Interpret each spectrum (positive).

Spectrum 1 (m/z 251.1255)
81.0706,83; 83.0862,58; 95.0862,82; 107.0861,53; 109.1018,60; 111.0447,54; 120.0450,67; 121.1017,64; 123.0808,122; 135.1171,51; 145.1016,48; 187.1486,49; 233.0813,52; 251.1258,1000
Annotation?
Tentative composition C12H20NaO4+. Elutes at 12.7 min.
Peak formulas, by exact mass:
251.1258 C12H20NaO4+ (precursor)
145.1016 C11H13+
135.1171 C10H15+
123.0808 C8H11O+
121.1017 C9H13+
111.0447 C6H7O2+
109.1018 C8H13+
107.0861 C8H11+
95.0862 C7H11+
83.0862 C6H11+
81.0706 C6H9+

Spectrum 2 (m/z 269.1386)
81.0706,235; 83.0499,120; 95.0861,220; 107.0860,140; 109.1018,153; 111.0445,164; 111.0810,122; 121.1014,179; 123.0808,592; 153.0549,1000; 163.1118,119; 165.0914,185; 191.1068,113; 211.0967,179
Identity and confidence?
Likely formula C14H20O5 ([M+H]+, ion C14H21O5+). Elutes at 12.8 min.
Peak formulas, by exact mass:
211.0967 C11H15O4+
191.1068 C12H15O2+
165.0914 C10H13O2+
163.1118 C11H15O+
153.0549 C8H9O3+
123.0808 C8H11O+
121.1014 C9H13+
111.0810 C7H11O+
111.0445 C6H7O2+
109.1018 C8H13+
107.0860 C8H11+
95.0861 C7H11+
83.0499 C5H7O+
81.0706 C6H9+

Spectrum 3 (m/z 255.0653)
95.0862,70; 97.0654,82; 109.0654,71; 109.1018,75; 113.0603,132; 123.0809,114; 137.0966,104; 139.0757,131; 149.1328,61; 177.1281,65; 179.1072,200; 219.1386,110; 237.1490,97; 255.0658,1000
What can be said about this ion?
Low-mass fragments fit 97.0654 C6H9O+, 95.0862 C7H11+. Elutes at 12.8 min.

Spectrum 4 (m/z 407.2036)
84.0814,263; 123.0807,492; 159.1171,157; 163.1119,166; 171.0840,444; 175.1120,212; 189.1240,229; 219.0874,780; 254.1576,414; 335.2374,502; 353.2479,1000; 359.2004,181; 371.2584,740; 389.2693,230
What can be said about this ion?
Precursor loses CH4S to 359.2004. Low-mass fragments fit 159.1171 C12H15+, 84.0814 C5H10N+. Often a marker: 84.0814 (lysine or pipecolate immonium); isomers are possible. Elutes at 12.8 min.

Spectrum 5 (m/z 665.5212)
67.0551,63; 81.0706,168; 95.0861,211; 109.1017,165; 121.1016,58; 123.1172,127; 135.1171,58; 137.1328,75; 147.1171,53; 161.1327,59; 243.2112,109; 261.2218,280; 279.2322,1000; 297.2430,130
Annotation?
Tentative composition C36H73O10+. Elutes at 12.8 min.
Peak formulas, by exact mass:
297.2430 C18H33O3+
279.2322 C18H31O2+
261.2218 C18H29O+
243.2112 C18H27+
161.1327 C12H17+
147.1171 C11H15+
137.1328 C10H17+
135.1171 C10H15+
123.1172 C9H15+
121.1016 C9H13+
109.1017 C8H13+
95.0861 C7H11+
81.0706 C6H9+
67.0551 C5H7+

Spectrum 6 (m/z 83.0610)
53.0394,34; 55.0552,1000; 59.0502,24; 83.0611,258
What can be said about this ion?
Likely formula C4H6N2 ([M+H]+, ion C4H7N2+). Elutes at 12.8 min.

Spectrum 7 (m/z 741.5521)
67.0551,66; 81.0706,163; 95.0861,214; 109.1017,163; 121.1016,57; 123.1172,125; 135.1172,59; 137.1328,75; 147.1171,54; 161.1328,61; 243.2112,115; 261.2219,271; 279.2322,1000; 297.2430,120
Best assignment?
Tentative composition C42H77O10+. Elutes at 12.8 min.
Peak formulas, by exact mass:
297.2430 C18H33O3+
279.2322 C18H31O2+
261.2219 C18H29O+
243.2112 C18H27+
161.1328 C12H17+
147.1171 C11H15+
137.1328 C10H17+
135.1172 C10H15+
123.1172 C9H15+
121.1016 C9H13+
109.1017 C8H13+
95.0861 C7H11+
81.0706 C6H9+
67.0551 C5H7+

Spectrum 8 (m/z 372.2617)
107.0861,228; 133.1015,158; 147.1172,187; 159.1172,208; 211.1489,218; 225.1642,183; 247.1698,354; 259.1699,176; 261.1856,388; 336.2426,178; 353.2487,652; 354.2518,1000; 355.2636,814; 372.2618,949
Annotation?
Tentative composition C24H35O3+. What was isolated is the M+1 isotope of that ion. Elutes at 12.8 min.

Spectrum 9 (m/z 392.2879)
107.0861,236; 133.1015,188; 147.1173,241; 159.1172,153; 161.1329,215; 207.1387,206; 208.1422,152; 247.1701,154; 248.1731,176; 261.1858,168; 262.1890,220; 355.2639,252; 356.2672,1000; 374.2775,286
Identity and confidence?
The ion is C24H39O4+. What was isolated is the M+1 isotope of that ion. Elutes at 12.8 min.

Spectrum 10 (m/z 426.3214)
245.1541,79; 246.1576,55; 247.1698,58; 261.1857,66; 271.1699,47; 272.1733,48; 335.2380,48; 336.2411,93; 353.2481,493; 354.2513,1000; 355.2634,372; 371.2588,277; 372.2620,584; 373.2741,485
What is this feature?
Tentative composition C24H44NO5+. Some main peaks are unassigned, so the spectrum may be mixed. Elutes at 12.8 min.

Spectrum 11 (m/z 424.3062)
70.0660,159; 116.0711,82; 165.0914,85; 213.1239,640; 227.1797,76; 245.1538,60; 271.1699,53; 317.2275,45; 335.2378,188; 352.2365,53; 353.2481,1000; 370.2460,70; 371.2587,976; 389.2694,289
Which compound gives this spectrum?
Likely formula C24H38O5 ([M+NH4]+, ion C24H42NO5+). Likely class: Steroids and steroid derivatives. Elutes at 12.9 min.
Structure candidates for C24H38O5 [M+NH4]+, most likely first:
3-alpha-7-beta-12-keto, CC(CCC(=O)O)C1CCC2C3C(O)CC4CC(O)CCC4(C)C3CC(=O)C12C 30%
3alpha,12beta-Dihydroxy-11-oxo-5beta-cholan-24-oic Acid, CC(CCC(=O)O)C1CCC2C3CCC4CC(O)CCC4(C)C3C(=O)C(O)C12C 4%
other 66%
Peak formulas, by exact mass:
389.2694 C24H37O4+
371.2587 C24H35O3+
353.2481 C24H33O2+
335.2378 C24H31O+
227.1797 C17H23+
165.0914 C10H13O2+

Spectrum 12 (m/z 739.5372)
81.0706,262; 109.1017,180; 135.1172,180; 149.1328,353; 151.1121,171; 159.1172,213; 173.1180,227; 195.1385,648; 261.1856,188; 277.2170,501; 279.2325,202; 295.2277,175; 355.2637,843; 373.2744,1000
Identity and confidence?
Ranked ion formulas (unconfirmed): C42H75O10+ 0.51; C41H76N2O7P+ 0.10. Top candidate: [M+H]+ of C42H74O10. Assuming C42H75O10+: fragment formulas: 373.2744 C24H37O3+, 355.2637 C24H35O2+, 295.2277 C18H31O3+, 279.2325 C18H31O2+, 277.2170 C18H29O2+, 261.1856 C17H25O2+, 195.1385 C12H19O2+, 173.1180 C9H17O3+, 159.1172 C12H15+, 151.1121 C10H15O+, 149.1328 C11H17+, 135.1172 C10H15+, 109.1017 C8H13+, 81.0706 C6H9+. Elutes at 12.9 min.

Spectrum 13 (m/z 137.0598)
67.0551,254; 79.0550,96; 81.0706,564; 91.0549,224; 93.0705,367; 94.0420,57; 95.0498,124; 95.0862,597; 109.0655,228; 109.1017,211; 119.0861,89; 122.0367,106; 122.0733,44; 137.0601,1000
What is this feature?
Likely formula C8H8O2 ([M+H]+, ion C8H9O2+). Elutes at 13.0 min.
Peak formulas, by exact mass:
137.0601 C8H9O2+ (precursor)
122.0367 C7H6O2+•
109.0655 C7H9O+
95.0498 C6H7O+
93.0705 C7H9+
91.0549 C7H7+
81.0706 C6H9+
79.0550 C6H7+
67.0551 C5H7+

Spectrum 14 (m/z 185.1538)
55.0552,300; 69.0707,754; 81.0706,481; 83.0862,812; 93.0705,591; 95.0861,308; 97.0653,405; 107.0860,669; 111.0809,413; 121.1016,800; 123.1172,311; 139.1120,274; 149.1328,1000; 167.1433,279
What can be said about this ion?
[M+H]+ of C11H20O2; a weak lead is delta-Undecalactone, CCCCCCC1CCCC(=O)O1 or something close to it. Elutes at 13.0 min.
Structure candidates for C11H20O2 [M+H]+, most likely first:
delta-Undecalactone, CCCCCCC1CCCC(=O)O1 25%
CCCCCCC1(C)CCC(=O)O1 4%
other 71%
Peak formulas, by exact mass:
167.1433 C11H19O+
149.1328 C11H17+
139.1120 C9H15O+
123.1172 C9H15+
121.1016 C9H13+
111.0809 C7H11O+
107.0860 C8H11+
97.0653 C6H9O+
95.0861 C7H11+
93.0705 C7H9+
83.0862 C6H11+
81.0706 C6H9+
69.0707 C5H9+
55.0552 C4H7+

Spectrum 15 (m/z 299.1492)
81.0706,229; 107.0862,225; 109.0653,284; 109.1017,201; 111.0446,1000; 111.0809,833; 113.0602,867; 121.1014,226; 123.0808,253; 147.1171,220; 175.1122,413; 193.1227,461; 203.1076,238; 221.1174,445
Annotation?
Likely formula C15H22O6 ([M+H]+, ion C15H23O6+). Elutes at 13.0 min.
Peak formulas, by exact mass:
221.1174 C13H17O3+
203.1076 C13H15O2+
193.1227 C12H17O2+
175.1122 C12H15O+
147.1171 C11H15+
123.0808 C8H11O+
121.1014 C9H13+
113.0602 C6H9O2+
111.0809 C7H11O+
111.0446 C6H7O2+
109.1017 C8H13+
109.0653 C7H9O+
107.0862 C8H11+
81.0706 C6H9+

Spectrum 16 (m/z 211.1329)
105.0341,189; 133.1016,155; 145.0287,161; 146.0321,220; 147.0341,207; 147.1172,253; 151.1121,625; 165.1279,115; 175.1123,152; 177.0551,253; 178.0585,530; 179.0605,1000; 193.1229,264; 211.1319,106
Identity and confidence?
Likely formula C12H18O3 ([M+H]+, ion C12H19O3+). Some main peaks are unassigned, so the spectrum may be mixed. Elutes at 13.0 min.

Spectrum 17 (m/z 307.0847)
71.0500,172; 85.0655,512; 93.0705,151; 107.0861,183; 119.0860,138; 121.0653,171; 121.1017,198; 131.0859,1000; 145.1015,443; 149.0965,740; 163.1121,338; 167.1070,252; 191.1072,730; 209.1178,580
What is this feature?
Tentative composition C12H19O7S+. Elutes at 13.0 min.
Structure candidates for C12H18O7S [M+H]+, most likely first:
Sulfo jasmonate, O=C(O)CC1CCC(=O)C1CC=CCCOS(=O)(=O)O 24%
CC(C=CCC1C(=O)CCC1CC(=O)O)OS(=O)(=O)O 6%
other 70%
Peak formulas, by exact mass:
209.1178 C12H17O3+
167.1070 C10H15O2+
163.1121 C11H15O+
149.0965 C10H13O+
145.1015 C11H13+
131.0859 C10H11+
121.1017 C9H13+
121.0653 C8H9O+
119.0860 C9H11+
107.0861 C8H11+
93.0705 C7H9+
85.0655 C5H9O+
71.0500 C4H7O+

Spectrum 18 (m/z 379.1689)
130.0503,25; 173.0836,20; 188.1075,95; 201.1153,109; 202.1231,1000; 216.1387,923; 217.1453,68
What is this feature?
Ranked ion formulas (unconfirmed): C19H27N2O4S+ 0.42. Elutes at 13.0 min.

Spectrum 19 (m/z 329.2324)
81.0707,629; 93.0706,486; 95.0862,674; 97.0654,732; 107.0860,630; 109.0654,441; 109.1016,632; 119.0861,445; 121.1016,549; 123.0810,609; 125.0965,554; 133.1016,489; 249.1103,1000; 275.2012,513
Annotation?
Tentative composition C18H33O5+. Elutes at 13.0 min.
Peak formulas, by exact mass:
275.2012 C18H27O2+
133.1016 C10H13+
125.0965 C8H13O+
123.0810 C8H11O+
121.1016 C9H13+
119.0861 C9H11+
109.1016 C8H13+
109.0654 C7H9O+
107.0860 C8H11+
97.0654 C6H9O+
95.0862 C7H11+
93.0706 C7H9+
81.0707 C6H9+

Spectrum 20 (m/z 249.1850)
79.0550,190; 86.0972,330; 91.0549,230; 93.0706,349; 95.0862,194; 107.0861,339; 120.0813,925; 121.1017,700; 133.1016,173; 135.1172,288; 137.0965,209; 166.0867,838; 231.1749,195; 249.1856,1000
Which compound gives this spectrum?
Precursor loses H2O to 231.1749. Low-mass fragments fit 135.1172 C10H15+, 133.1016 C10H13+, 121.1017 C9H13+, 107.0861 C8H11+, 95.0862 C7H11+, 93.0706 C7H9+, 91.0549 C7H7+, 86.0972 C5H12N+, 79.0550 C6H7+. Often a marker: 91.0549 (benzyl or tropylium), 86.0972 (leucine or isoleucine immonium); isomers are possible. Elutes at 13.1 min.

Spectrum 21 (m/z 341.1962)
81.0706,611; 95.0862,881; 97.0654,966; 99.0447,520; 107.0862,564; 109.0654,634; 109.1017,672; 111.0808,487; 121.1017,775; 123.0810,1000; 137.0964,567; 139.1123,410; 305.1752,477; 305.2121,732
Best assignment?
Tentative composition C18H29O6+. Elutes at 13.1 min.
Peak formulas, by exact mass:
305.1752 C18H25O4+
139.1123 C9H15O+
137.0964 C9H13O+
123.0810 C8H11O+
121.1017 C9H13+
111.0808 C7H11O+
109.1017 C8H13+
109.0654 C7H9O+
107.0862 C8H11+
99.0447 C5H7O2+
97.0654 C6H9O+
95.0862 C7H11+
81.0706 C6H9+

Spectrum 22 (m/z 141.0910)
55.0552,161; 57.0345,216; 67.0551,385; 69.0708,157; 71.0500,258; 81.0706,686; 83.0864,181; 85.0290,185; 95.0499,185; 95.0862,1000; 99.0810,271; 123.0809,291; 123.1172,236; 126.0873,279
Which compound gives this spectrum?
Precursor loses H2O to 123.0809, C2H2O to 99.0810, CH2O2 to 95.0862, C2H4O2 to 81.0706. Low-mass fragments fit 99.0810 C6H11O+, 95.0862 C7H11+, 95.0499 C6H7O+, 85.0290 C4H5O2+, 83.0864 C6H11+, 81.0706 C6H9+, 71.0500 C4H7O+, 69.0708 C5H9+, 67.0551 C5H7+, 57.0345 C3H5O+, 55.0552 C4H7+. Elutes at 13.1 min.

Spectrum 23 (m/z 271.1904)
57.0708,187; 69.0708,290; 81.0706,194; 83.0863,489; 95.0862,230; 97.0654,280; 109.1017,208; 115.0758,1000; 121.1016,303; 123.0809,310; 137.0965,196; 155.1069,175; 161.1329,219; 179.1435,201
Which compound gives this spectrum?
Likely formula C15H26O4 ([M+H]+, ion C15H27O4+). Elutes at 13.1 min.
Peak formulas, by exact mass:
179.1435 C12H19O+
161.1329 C12H17+
155.1069 C9H15O2+
137.0965 C9H13O+
123.0809 C8H11O+
121.1016 C9H13+
115.0758 C6H11O2+
109.1017 C8H13+
97.0654 C6H9O+
95.0862 C7H11+
83.0863 C6H11+
81.0706 C6H9+
69.0708 C5H9+
57.0708 C4H9+

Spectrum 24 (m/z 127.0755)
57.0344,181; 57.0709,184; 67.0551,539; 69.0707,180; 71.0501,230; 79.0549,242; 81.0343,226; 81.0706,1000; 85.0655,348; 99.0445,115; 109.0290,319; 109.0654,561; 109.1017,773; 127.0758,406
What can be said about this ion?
Likely formula C7H10O2 ([M+H]+, ion C7H11O2+). Elutes at 13.1 min.
Peak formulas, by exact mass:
127.0758 C7H11O2+ (precursor)
109.0654 C7H9O+
99.0445 C5H7O2+
85.0655 C5H9O+
81.0706 C6H9+
81.0343 C5H5O+
79.0549 C6H7+
71.0501 C4H7O+
69.0707 C5H9+
67.0551 C5H7+
57.0709 C4H9+
57.0344 C3H5O+

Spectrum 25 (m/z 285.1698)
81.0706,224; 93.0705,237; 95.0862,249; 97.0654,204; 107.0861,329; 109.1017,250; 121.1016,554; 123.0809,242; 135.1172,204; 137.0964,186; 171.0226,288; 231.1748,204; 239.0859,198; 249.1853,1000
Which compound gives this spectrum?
Tentative composition C15H25O5+. Elutes at 13.1 min.
Peak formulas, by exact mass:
137.0964 C9H13O+
135.1172 C10H15+
123.0809 C8H11O+
121.1016 C9H13+
109.1017 C8H13+
107.0861 C8H11+
97.0654 C6H9O+
95.0862 C7H11+
93.0705 C7H9+
81.0706 C6H9+

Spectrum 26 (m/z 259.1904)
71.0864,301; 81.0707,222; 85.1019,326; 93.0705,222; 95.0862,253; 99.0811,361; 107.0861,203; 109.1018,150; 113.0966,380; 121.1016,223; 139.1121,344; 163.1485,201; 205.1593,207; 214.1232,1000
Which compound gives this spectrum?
The ion is C14H27O4+. Elutes at 13.1 min.
Peak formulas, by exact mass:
205.1593 C14H21O+
163.1485 C12H19+
139.1121 C9H15O+
121.1016 C9H13+
113.0966 C7H13O+
109.1018 C8H13+
107.0861 C8H11+
99.0811 C6H11O+
95.0862 C7H11+
93.0705 C7H9+
85.1019 C6H13+
81.0707 C6H9+
71.0864 C5H11+

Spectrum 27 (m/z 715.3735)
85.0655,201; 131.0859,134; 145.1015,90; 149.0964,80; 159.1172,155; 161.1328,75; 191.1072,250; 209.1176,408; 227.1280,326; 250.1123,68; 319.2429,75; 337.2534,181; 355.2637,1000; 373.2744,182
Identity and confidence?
Low-mass fragments fit 161.1328 C12H17+, 159.1172 C12H15+, 145.1015 C11H13+, 131.0859 C10H11+, 85.0655 C5H9O+. Ranked ion formulas (unconfirmed): C32H59O17+ 0.28. Elutes at 13.1 min.

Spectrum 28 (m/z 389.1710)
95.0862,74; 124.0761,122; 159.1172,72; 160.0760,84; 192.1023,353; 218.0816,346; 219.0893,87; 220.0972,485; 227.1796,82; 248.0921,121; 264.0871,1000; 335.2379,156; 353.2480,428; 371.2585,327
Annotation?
Likely formula C20H24N2O6 ([M+H]+, ion C20H25N2O6+). Elutes at 13.1 min.
Peak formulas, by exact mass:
264.0871 C13H14NO5+
248.0921 C13H14NO4+
227.1796 C17H23+
220.0972 C12H14NO3+
218.0816 C12H12NO3+
192.1023 C11H14NO2+
160.0760 C10H10NO+
159.1172 C12H15+
124.0761 C7H10NO+
95.0862 C7H11+

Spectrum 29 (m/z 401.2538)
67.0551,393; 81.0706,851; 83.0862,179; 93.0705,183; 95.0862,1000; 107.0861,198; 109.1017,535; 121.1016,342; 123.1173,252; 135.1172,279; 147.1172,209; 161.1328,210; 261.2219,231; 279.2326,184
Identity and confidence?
Likely formula C21H36O7 ([M+H]+, ion C21H37O7+). Elutes at 13.2 min.
Peak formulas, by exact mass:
279.2326 C18H31O2+
261.2219 C18H29O+
161.1328 C12H17+
147.1172 C11H15+
135.1172 C10H15+
123.1173 C9H15+
121.1016 C9H13+
109.1017 C8H13+
107.0861 C8H11+
95.0862 C7H11+
93.0705 C7H9+
83.0862 C6H11+
81.0706 C6H9+
67.0551 C5H7+

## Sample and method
Organism: Mus musculus
Instrument: Q-Exactive
Study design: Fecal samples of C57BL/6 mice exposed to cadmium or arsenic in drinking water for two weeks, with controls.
Medium: drinking water
Strain: C57BL/6
Material: feces
Method: nanoLC Q-Exactive positive DDA
Time: 2 weeks exposure
Project: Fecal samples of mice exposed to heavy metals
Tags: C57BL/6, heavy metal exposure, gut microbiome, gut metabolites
